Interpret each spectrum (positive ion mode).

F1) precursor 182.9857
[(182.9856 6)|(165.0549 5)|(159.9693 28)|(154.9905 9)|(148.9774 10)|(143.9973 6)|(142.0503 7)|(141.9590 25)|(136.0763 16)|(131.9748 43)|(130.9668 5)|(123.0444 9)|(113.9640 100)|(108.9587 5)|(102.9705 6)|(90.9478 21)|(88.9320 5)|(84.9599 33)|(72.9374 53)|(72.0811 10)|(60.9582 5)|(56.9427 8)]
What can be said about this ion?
Likely inorganic or metal-containing ion. (p = 0.80). Elutes at 3.5 min.

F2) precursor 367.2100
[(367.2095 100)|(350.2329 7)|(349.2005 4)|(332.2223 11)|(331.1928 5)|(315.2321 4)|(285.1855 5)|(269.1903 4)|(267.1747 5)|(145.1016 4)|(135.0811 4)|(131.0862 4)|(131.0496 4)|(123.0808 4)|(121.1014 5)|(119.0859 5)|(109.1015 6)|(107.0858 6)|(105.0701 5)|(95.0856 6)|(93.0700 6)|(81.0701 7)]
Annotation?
Losses from the precursor: H2O to 349.2005. Low-mass fragments fit 145.1016 C11H13+, 135.0811 C9H11O+, 131.0862 C10H11+, 123.0808 C8H11O+, 121.1014 C9H13+, 119.0859 C9H11+, 109.1015 C8H13+, 107.0858 C8H11+, 105.0701 C8H9+, 95.0856 C7H11+, 93.0700 C7H9+, 81.0701 C6H9+. Elutes at 3.5 min.

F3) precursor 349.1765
[(333.2061 4)|(332.2223 8)|(331.1903 6)|(318.1530 8)|(317.1498 43) "C17H21N2O4+"|(303.1959 5)|(286.1271 20)|(285.1851 6)|(285.1237 100) "C16H17N2O3+"|(258.1323 12)|(257.1287 76) "C15H17N2O2+"|(243.1130 10) "C14H15N2O2+"|(229.1337 7) "C14H17N2O+"|(159.1169 4) "C12H15+"|(121.1016 4) "C9H13+"|(119.0860 4)|(109.1014 6) "C8H13+"|(107.0858 5) "C8H11+"|(105.0701 5) "C8H9+"|(95.0857 6) "C7H11+"|(93.0700 4) "C7H9+"|(81.0701 6) "C6H9+"]
What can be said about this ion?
Ion C18H25N2O5+, likely [M+H]+ of C18H24N2O5; structure open. (p = 0.87). Elutes at 3.5 min.

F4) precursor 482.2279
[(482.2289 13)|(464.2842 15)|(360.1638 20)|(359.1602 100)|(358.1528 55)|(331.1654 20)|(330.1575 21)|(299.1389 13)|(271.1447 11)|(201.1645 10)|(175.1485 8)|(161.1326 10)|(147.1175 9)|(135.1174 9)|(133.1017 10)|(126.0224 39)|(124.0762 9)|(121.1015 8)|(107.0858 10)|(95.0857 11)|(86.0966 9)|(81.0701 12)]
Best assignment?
Low-mass fragments fit 161.1326 C12H17+, 147.1175 C11H15+, 135.1174 C10H15+, 133.1017 C10H13+, 124.0762 C7H10NO+, 121.1015 C9H13+, 107.0858 C8H11+, 95.0857 C7H11+, 86.0966 C5H12N+, 81.0701 C6H9+. Elutes at 3.5 min.

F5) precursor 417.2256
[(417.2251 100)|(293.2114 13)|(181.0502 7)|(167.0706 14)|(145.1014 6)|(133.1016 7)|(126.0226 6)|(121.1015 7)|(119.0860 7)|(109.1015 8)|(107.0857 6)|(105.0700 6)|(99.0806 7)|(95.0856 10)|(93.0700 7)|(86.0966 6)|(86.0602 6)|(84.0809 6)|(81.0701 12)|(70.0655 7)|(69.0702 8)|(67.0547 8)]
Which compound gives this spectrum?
Low-mass fragments fit 145.1014 C11H13+, 133.1016 C10H13+, 121.1015 C9H13+, 119.0860 C9H11+, 109.1015 C8H13+, 107.0857 C8H11+, 105.0700 C8H9+, 99.0806 C6H11O+, 95.0856 C7H11+, 93.0700 C7H9+, 86.0966 C5H12N+, 86.0602 C4H8NO+, 84.0809 C5H10N+, 81.0701 C6H9+, 70.0655 C4H8N+, 69.0702 C5H9+, 67.0547 C5H7+. Elutes at 3.5 min.

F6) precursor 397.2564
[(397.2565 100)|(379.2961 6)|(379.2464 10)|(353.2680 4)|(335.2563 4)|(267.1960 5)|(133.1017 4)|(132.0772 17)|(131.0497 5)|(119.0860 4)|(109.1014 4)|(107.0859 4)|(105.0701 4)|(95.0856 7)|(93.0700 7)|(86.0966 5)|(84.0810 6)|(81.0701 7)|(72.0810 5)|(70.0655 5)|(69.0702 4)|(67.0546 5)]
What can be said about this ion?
Losses from the precursor: H2O to 379.2464, CO2 to 353.2680. Low-mass fragments fit 133.1017 C10H13+, 119.0860 C9H11+, 109.1014 C8H13+, 107.0859 C8H11+, 105.0701 C8H9+, 95.0856 C7H11+, 93.0700 C7H9+, 86.0966 C5H12N+, 84.0810 C5H10N+, 81.0701 C6H9+, 72.0810 C4H10N+, 70.0655 C4H8N+, 69.0702 C5H9+, 67.0546 C5H7+. Elutes at 3.5 min.

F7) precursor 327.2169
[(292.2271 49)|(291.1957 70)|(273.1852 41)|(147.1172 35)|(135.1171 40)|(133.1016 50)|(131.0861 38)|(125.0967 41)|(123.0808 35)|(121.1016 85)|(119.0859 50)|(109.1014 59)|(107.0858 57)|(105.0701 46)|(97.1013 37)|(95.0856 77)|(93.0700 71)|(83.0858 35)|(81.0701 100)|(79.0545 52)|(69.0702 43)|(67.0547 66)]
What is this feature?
Losses from the precursor: 2 H2O to 291.1957, 3 H2O to 273.1852. Low-mass fragments fit 147.1172 C11H15+, 135.1171 C10H15+, 133.1016 C10H13+, 125.0967 C8H13O+, 123.0808 C8H11O+, 121.1016 C9H13+, 119.0859 C9H11+, 109.1014 C8H13+, 107.0858 C8H11+, 105.0701 C8H9+, 97.1013 C7H13+, 95.0856 C7H11+, 93.0700 C7H9+, 83.0858 C6H11+, 81.0701 C6H9+, 79.0545 C6H7+, 69.0702 C5H9+, 67.0547 C5H7+. Elutes at 3.5 min.

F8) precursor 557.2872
[(557.2877 31) "C25H46N2NaO8S+ (precursor)"|(432.2750 14) "C20H43NNaO5S+"|(373.2740 53) "C24H37O3+"|(355.2633 100) "C24H35O2+"|(288.1930 14)|(159.1173 22) "C12H15+"|(148.0043 69)|(147.1175 12) "C11H15+"|(145.1017 20) "C11H13+"|(144.1022 21) "C7H14NO2+"|(126.0223 30) "C2H8NO3S+"|(121.1015 12) "C9H13+"|(107.0857 17) "C8H11+"|(105.0703 14) "C8H9+"|(95.0855 14) "C7H11+"|(93.0698 12) "C7H9+"|(86.0965 40) "C5H12N+"|(85.0286 45) "C4H5O2+"|(81.0701 21) "C6H9+"|(72.0810 17) "C4H10N+"|(70.0654 17) "C4H8N+"|(60.0812 17) "C3H10N+"]
What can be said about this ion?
Ion C25H46N2NaO8S+, likely [M+Na]+ of C25H46N2O8S; structure open. Another ion of the same compound would help confirm this. (p = 0.77). Elutes at 3.5 min.

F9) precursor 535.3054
[(535.3066 93) "C25H47N2O8S+ (precursor)"|(463.2709 13)|(411.2934 17)|(410.2900 56) "C23H40NO5+"|(249.1851 43) "C16H25O2+"|(213.1641 15) "C16H21+"|(147.1172 19) "C11H15+"|(144.1022 34) "C7H14NO2+"|(137.0967 13) "C9H13O+"|(135.1172 17) "C10H15+"|(133.1016 21) "C10H13+"|(131.0860 12) "C10H11+"|(126.0223 100) "C2H8NO3S+"|(121.1015 47) "C9H13+"|(119.0859 13) "C9H11+"|(107.0857 19) "C8H11+"|(95.0856 17) "C7H11+"|(93.0700 24) "C7H9+"|(86.0965 17) "C5H12N+"|(85.0285 83) "C4H5O2+"|(81.0701 17) "C6H9+"|(60.0812 43) "C3H10N+"]
Best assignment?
Ion C25H47N2O8S+, likely [M+H]+ of C25H46N2O8S; structure open. (p = 0.83). Elutes at 3.5 min.
Ranked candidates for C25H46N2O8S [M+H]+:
- C[N+](C)(C)CC(CC(=O)[O-])OC(=O)CCCCCCCC=CCCCCCC(=O)NCCS(=O)(=O)O (in silico), p=18%
- not listed, p=82%

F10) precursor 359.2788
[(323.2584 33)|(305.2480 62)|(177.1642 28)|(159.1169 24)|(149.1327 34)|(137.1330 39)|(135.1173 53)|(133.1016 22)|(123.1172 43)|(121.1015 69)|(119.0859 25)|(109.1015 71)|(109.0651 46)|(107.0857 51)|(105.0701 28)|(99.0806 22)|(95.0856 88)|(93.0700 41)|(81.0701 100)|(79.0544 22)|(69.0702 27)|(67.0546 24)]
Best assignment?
Losses from the precursor: 2 H2O to 323.2584, 3 H2O to 305.2480. Low-mass fragments fit 159.1169 C12H15+, 149.1327 C11H17+, 137.1330 C10H17+, 135.1173 C10H15+, 133.1016 C10H13+, 123.1172 C9H15+, 121.1015 C9H13+, 119.0859 C9H11+, 109.1015 C8H13+, 109.0651 C7H9O+, 107.0857 C8H11+, 105.0701 C8H9+, 99.0806 C6H11O+, 95.0856 C7H11+, 93.0700 C7H9+, 81.0701 C6H9+, 79.0544 C6H7+, 69.0702 C5H9+, 67.0546 C5H7+. Elutes at 3.5 min.

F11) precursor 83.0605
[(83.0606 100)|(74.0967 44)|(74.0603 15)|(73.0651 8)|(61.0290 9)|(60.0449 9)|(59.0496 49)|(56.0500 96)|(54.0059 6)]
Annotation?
[M+H]+ of C4H6N2; best candidate, uncertain: Fomepizole, Cc1cn[nH]c1. Elutes at 3.5 min.

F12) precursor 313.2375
[(277.2165 83) "C18H29O2+"|(259.2058 32) "C18H27O+"|(149.1328 36) "C11H17+"|(147.1172 24) "C11H15+"|(145.1017 24) "C11H13+"|(135.1173 90) "C10H15+"|(133.1017 37) "C10H13+"|(125.0966 38) "C8H13O+"|(121.1016 91) "C9H13+"|(119.0859 29) "C9H11+"|(109.1015 69) "C8H13+"|(107.0858 79) "C8H11+"|(97.1013 37) "C7H13+"|(95.0857 100) "C7H11+"|(93.0700 70) "C7H9+"|(85.0649 25) "C5H9O+"|(83.0857 35) "C6H11+"|(81.0701 90) "C6H9+"|(79.0545 36) "C6H7+"|(71.0495 23) "C4H7O+"|(69.0702 31) "C5H9+"|(67.0546 82) "C5H7+"]
What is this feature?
Tentatively the lipid FA 18:1;O3 (C18H34O5, [M+H-H2O]+). (p = 0.50). Elutes at 3.5 min.

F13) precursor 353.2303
[(353.2301 100) "C18H34NaO5+ (precursor)"|(298.1077 11)|(294.2430 13)|(277.2164 3) "C18H29O2+"|(276.2323 3)|(159.1170 2) "C12H15+"|(147.1172 3) "C11H15+"|(145.1016 2) "C11H13+"|(137.0966 3) "C9H13O+"|(135.1173 3) "C10H15+"|(133.1016 3) "C10H13+"|(123.1172 5) "C9H15+"|(121.1015 4) "C9H13+"|(119.0859 3) "C9H11+"|(109.1015 6) "C8H13+"|(107.0857 4) "C8H11+"|(105.0701 3) "C8H9+"|(95.0856 5) "C7H11+"|(93.0700 5) "C7H9+"|(81.0701 7) "C6H9+"|(69.0702 3) "C5H9+"|(67.0546 3) "C5H7+"]
Which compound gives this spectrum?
Best ion formula, uncertain: C18H34NaO5+. (p = 0.76). Elutes at 3.5 min.

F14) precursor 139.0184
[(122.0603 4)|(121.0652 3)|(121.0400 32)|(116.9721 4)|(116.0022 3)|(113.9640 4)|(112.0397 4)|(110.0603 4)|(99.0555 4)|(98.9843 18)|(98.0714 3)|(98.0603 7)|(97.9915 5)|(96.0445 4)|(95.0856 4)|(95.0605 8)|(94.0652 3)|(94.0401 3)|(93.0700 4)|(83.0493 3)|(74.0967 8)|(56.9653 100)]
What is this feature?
Unassigned. Elutes at 3.6 min.

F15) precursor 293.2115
[(293.2104 25) "C18H29O3+ (precursor)"|(277.2163 18)|(275.2007 47) "C18H27O2+"|(163.1120 17) "C11H15O+"|(151.1121 17) "C10H15O+"|(147.1173 18) "C11H15+"|(135.1173 20) "C10H15+"|(133.1017 26) "C10H13+"|(121.1015 31) "C9H13+"|(119.0859 18) "C9H11+"|(109.1015 23) "C8H13+"|(107.0858 37) "C8H11+"|(105.0701 25) "C8H9+"|(95.0857 38) "C7H11+"|(95.0493 21) "C6H7O+"|(93.0700 31) "C7H9+"|(91.0543 16) "C7H7+"|(81.0701 42) "C6H9+"|(79.0545 20) "C6H7+"|(69.0703 21) "C5H9+"|(67.0546 28) "C5H7+"|(58.0656 100)]
Annotation?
Ion C18H29O3+, likely [M+H]+ of C18H28O3; structure open. (p = 0.84). Elutes at 3.6 min.

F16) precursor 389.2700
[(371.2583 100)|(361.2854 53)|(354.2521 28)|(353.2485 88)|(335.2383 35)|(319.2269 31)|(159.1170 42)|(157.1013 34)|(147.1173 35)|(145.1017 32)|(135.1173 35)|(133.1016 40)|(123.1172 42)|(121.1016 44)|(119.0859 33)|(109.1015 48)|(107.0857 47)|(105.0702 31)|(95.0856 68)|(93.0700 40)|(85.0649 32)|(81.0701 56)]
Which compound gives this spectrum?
Losses from the precursor: 2 H2O to 353.2485, 3 H2O to 335.2383. Low-mass fragments fit 159.1170 C12H15+, 157.1013 C12H13+, 147.1173 C11H15+, 145.1017 C11H13+, 135.1173 C10H15+, 133.1016 C10H13+, 123.1172 C9H15+, 121.1016 C9H13+, 119.0859 C9H11+, 109.1015 C8H13+, 107.0857 C8H11+, 105.0702 C8H9+, 95.0856 C7H11+, 93.0700 C7H9+, 85.0649 C5H9O+, 81.0701 C6H9+. Elutes at 3.6 min.

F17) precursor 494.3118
[(376.2120 54) "C21H30NO5+"|(330.2069 51) "C20H28NO3+"|(313.1994 25)|(313.1801 35)|(312.1961 100)|(287.1642 33) "C18H23O3+"|(277.2163 21) "C18H29O2+"|(245.1540 23) "C16H21O2+"|(182.0819 38) "C9H12NO3+"|(165.0550 23) "C9H9O3+"|(163.1121 23) "C11H15O+"|(151.1121 31) "C10H15O+"|(136.0762 29) "C8H10NO+"|(134.0605 22) "C8H8NO+"|(133.1016 19) "C10H13+"|(109.1016 26) "C8H13+"|(107.0857 21) "C8H11+"|(105.0701 25) "C8H9+"|(95.0857 23) "C7H11+"|(93.0700 28) "C7H9+"|(81.0701 34) "C6H9+"|(67.0546 23) "C5H7+"]
Identity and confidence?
Ion C27H44NO7+, likely [M+H]+ of C27H43NO7; structure open. (p = 0.81). Elutes at 3.6 min.

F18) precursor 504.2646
[(424.3061 16) "C24H42NO5+"|(373.2741 37)|(372.2619 21)|(371.2584 76)|(355.2636 100)|(353.2479 37)|(175.1485 15) "C13H19+"|(173.1330 14) "C13H17+"|(159.1172 19) "C12H15+"|(147.1172 16) "C11H15+"|(145.1016 17) "C11H13+"|(133.1017 14) "C10H13+"|(132.0773 16)|(121.1015 13) "C9H13+"|(120.0812 12)|(119.0859 16) "C9H11+"|(107.0858 17) "C8H11+"|(105.0701 13) "C8H9+"|(95.0856 19) "C7H11+"|(86.0966 17)|(81.0701 16) "C6H9+"|(72.0811 29)]
Which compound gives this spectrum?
Best ion formula, uncertain: C24H42NO8S+. (p = 0.76). Elutes at 3.6 min.

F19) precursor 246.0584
[(246.0587 100) "C13H12NO2S+ (precursor)"|(229.0514 9)|(228.2324 9)|(228.0481 75) "C13H10NOS+"|(204.0484 18) "C11H10NOS+"|(203.0358 11)|(202.0330 80) "C11H8NOS+"|(194.0609 6) "C13H8NO+"|(169.0524 5)|(158.0604 6) "C10H8NO+"|(147.1173 6)|(127.0394 5)|(124.0874 9)|(121.1015 4)|(109.1014 5)|(106.0865 12)|(102.0916 5)|(93.0700 5) "C7H9+"|(88.0759 16)|(86.0966 9)|(81.0701 6)|(70.0654 7)]
Annotation?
Best ion formula, uncertain: C13H12NO2S+. (p = 0.70). Elutes at 3.6 min.

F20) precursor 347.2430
[(294.2148 22)|(293.2114 100) "C18H29O3+"|(276.2041 17)|(275.2008 69) "C18H27O2+"|(265.2164 9) "C17H29O2+"|(257.1902 12) "C18H25O+"|(167.1069 11) "C10H15O2+"|(159.1170 9) "C12H15+"|(153.0913 12) "C9H13O2+"|(147.1172 11) "C11H15+"|(145.1016 9) "C11H13+"|(135.1173 10) "C10H15+"|(133.1017 14) "C10H13+"|(131.0860 9) "C10H11+"|(121.1015 20) "C9H13+"|(119.0859 9) "C9H11+"|(109.1015 18) "C8H13+"|(107.0857 12) "C8H11+"|(95.0856 22) "C7H11+"|(93.0700 13) "C7H9+"|(81.0701 25) "C6H9+"|(67.0546 15) "C5H7+"]
Best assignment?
Ion C18H35O6+, likely [M+H]+ of C18H34O6; structure open. (p = 1.00). Elutes at 3.6 min.
Ranked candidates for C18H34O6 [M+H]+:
- Phloionic acid, O=C(O)CCCCCCCC(O)C(O)CCCCCCCC(=O)O, p=30%
- not listed, p=70%

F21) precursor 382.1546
[(382.1548 36) "C16H24N5O4S+ (precursor)"|(251.1163 12)|(250.1124 100) "C11H16N5S+"|(194.0504 27) "C7H8N5S+"|(183.0538 4)|(182.0502 62) "C6H8N5S+"|(121.1014 2)|(109.1016 2)|(95.0857 3)|(93.0701 2)|(74.0716 7)|(72.0811 4) "C4H10N+"|(69.0703 4)]
Best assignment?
[M+H]+ of C16H23N5O4S, probably CSc1nc(NCC=C(C)C)c2ncn(C3OC(CO)C(O)C3O)c2n1. (p = 0.74). Elutes at 3.6 min.
Ranked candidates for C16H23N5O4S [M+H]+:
- CSc1nc(NCC=C(C)C)c2ncn(C3OC(CO)C(O)C3O)c2n1, p=74%
- not listed, p=26%

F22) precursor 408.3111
[(374.2776 7)|(373.2741 26) "C24H37O3+"|(356.2669 28)|(355.2636 100) "C24H35O2+"|(337.2530 5) "C24H33O+"|(319.2424 4) "C24H31+"|(313.2165 4)|(245.1540 4)|(241.1953 5)|(227.1797 4)|(213.1643 9) "C16H21+"|(199.1490 5) "C15H19+"|(159.1170 7) "C12H15+"|(147.1172 4)|(145.1016 6) "C11H13+"|(133.1016 4)|(119.0860 5) "C9H11+"|(107.0858 6) "C8H11+"|(105.0702 5) "C8H9+"|(95.0856 5) "C7H11+"|(93.0700 4)|(81.0701 5) "C6H9+"]
What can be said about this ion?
Tentatively 7alpha-hydroxy-3-oxo-5beta-cholan-24-oate, CC(CCC(=O)O)C1CCC2C3C(O)CC4CC(=O)CCC4(C)C3CCC12C or a related isomer (C24H38O4, [M+NH4]+). Class: Steroids and steroid derivatives. (p = 0.69). Elutes at 3.7 min.
Ranked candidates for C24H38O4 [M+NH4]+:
- Apocholic acid, CC(CCC(=O)O)C1CCC2=C3CCC4CC(O)CCC4(C)C3CC(O)C21C, p=30%
- 7alpha-hydroxy-3-oxo-5beta-cholan-24-oate, CC(CCC(=O)O)C1CCC2C3C(O)CC4CC(=O)CCC4(C)C3CCC12C, p=12%
- not listed, p=58%

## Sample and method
Species: Mus musculus
MS platform: Q-Exactive
Material: feces
Genotype: Apoe knockout
Study: ApoEKO IHC mousegut
Accession: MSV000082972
